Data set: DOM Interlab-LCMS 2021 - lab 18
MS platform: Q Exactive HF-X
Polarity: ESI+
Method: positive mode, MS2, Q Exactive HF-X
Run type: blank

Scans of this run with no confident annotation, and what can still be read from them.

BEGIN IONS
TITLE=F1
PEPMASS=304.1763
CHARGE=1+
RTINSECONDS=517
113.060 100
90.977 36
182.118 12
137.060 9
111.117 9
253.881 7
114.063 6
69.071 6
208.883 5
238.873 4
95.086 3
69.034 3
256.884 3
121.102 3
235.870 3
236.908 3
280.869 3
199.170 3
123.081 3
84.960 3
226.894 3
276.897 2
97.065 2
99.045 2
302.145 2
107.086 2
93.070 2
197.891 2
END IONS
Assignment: Ion formula probably C14H26NO6+.
Assigned peaks: m/z 69.071 C5H9+; m/z 111.117 C8H15+; m/z 113.060 C6H9O2+; m/z 137.060 C8H9O2+; m/z 182.118 C10H16NO2+
Possible structures for C14H22O6 [M+NH4]+ (probability): C=C(C)C(=O)OCCOCCOCCOC(=O)C(=C)C (0.30); not listed (0.70)

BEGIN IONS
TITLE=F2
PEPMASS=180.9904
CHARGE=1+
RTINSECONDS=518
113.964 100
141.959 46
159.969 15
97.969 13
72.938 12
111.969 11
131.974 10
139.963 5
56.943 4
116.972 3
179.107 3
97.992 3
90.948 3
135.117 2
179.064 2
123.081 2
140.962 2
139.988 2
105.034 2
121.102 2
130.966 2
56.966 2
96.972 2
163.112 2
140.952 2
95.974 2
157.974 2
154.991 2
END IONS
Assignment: Likely inorganic or metal-containing ion.

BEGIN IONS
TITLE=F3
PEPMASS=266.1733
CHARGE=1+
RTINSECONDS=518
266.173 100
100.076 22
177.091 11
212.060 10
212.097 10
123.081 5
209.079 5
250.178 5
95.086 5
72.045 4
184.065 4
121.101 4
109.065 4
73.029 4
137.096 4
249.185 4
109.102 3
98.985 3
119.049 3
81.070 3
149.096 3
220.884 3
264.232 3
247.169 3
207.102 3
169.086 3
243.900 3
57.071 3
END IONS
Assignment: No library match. Formula: undetermined. Low-mass fragments fit 123.081 C8H11O+, 109.102 C8H13+, 100.076 C5H10NO+, 95.086 C7H11+, 81.070 C6H9+, 73.029 C3H5O2+, 72.045 C3H6NO+, 57.071 C4H9+.

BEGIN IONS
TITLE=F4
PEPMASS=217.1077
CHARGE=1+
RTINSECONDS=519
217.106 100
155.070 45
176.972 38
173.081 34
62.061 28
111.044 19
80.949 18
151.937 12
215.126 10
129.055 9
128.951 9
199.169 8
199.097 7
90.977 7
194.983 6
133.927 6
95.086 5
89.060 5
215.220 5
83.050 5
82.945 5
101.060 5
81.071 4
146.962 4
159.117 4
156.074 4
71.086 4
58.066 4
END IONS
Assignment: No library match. Formula: undetermined. Precursor loses H2O to 199.097. Low-mass fragments fit 129.055 C6H9O3+, 111.044 C6H7O2+, 101.060 C5H9O2+, 95.086 C7H11+, 89.060 C4H9O2+, 83.050 C5H7O+, 81.071 C6H9+, 71.086 C5H11+, 62.061 C2H8NO+, 58.066 C3H8N+.

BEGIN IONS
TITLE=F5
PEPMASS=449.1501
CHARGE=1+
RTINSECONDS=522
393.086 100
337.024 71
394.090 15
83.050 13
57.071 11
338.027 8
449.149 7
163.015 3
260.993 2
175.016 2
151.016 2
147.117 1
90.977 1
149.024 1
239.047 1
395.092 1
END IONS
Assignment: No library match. Formula: undetermined. Low-mass fragments fit 83.050 C5H7O+, 57.071 C4H9+.

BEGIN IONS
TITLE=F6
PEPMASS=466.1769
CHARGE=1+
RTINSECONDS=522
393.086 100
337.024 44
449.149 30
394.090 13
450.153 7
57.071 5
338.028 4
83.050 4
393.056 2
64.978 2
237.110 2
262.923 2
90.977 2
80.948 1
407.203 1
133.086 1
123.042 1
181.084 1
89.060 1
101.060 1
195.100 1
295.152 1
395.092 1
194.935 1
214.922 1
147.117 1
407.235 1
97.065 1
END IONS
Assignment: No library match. Formula: undetermined.

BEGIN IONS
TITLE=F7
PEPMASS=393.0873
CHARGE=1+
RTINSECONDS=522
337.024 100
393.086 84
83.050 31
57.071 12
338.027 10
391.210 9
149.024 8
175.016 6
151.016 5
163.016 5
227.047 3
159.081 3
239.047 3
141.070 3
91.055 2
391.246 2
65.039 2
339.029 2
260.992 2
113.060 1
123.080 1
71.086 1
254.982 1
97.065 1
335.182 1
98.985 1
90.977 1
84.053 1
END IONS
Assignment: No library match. Candidate ion formulas, none certain: C15H23O8P2+ (79% of fragment height). Precursor loses C4H8 to 337.024. Low-mass fragments fit 83.050 C5H7O+, 57.071 C4H9+.

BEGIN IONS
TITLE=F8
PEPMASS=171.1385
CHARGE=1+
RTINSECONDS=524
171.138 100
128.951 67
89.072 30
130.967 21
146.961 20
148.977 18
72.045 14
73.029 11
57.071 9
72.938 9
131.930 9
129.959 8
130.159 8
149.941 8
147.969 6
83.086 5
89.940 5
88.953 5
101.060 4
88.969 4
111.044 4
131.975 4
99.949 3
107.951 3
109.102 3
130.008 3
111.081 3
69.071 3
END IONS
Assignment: Ion formula probably C10H19O2+.
